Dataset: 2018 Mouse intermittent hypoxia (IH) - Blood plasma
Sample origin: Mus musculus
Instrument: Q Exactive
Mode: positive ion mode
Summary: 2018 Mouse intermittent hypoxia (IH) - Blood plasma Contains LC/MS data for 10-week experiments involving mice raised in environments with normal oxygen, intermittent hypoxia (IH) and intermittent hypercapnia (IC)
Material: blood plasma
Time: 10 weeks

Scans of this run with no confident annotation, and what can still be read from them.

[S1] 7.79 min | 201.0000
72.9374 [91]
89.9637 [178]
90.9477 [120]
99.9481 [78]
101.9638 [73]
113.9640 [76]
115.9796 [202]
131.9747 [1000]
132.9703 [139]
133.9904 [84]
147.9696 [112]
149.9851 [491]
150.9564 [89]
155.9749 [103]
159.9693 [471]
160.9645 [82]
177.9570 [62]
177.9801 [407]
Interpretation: Likely inorganic or metal-containing ion.

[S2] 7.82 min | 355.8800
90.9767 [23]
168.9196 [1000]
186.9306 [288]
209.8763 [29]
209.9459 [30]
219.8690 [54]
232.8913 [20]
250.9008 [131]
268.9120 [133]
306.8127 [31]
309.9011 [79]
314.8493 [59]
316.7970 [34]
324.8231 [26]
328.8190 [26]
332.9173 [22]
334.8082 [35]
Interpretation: Likely inorganic or metal-containing ion.

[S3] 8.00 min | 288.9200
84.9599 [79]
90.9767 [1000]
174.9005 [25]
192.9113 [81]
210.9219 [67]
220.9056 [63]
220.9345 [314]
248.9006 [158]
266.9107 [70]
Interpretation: Likely inorganic or metal-containing ion.

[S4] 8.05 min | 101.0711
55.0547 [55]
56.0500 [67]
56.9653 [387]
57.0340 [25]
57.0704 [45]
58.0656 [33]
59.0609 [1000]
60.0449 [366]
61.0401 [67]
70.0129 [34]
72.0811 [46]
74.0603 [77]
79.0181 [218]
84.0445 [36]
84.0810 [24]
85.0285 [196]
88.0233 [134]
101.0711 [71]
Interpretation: Ion formula probably C4H9N2O+.
Annotated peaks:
101.0711: C4H9N2O+ precursor
74.0603: C3H8NO+
60.0449: C2H6NO+
59.0609: C2H7N2+
56.0500: C3H6N+

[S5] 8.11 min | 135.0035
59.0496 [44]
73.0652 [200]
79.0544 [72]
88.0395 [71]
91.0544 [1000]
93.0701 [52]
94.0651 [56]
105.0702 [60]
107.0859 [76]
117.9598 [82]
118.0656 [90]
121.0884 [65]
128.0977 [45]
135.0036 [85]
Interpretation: Formula: undetermined. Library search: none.

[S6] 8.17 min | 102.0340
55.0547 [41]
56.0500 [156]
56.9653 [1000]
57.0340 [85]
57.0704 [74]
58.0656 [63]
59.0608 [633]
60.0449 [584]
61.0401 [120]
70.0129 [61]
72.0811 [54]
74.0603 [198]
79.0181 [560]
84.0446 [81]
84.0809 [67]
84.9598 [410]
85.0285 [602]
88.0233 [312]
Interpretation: Formula: undetermined. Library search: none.

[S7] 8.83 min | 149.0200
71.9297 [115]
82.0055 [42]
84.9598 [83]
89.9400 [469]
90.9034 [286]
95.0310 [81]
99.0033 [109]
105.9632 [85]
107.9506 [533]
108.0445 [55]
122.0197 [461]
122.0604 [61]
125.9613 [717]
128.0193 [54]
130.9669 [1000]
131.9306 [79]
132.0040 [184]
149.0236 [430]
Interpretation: Likely inorganic or metal-containing ion.

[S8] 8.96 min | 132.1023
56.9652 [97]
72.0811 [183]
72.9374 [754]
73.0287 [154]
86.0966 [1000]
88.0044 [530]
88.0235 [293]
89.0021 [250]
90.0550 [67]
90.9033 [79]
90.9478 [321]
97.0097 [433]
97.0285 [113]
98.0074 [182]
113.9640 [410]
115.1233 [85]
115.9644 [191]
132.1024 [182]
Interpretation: Likely formula C6H13NO2 ([M+H]+, ion C6H14NO2+). Some main peaks are unassigned, so the spectrum may be mixed.
